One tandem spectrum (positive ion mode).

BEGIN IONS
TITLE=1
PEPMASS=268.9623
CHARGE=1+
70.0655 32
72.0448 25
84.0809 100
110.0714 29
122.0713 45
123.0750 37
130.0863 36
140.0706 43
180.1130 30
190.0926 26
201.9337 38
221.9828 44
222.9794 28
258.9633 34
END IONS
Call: Unassigned. It comes off at 0.3 min.

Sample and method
Species: Mus musculus
Instrument: Q Exactive
Study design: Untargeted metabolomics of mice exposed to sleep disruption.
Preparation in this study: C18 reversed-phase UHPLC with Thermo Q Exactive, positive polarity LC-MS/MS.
Strain: C57BL/6N
Method: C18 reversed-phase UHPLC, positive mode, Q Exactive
Treatment: sleep disruption (group not specified)
Title: ONR MouseStudy
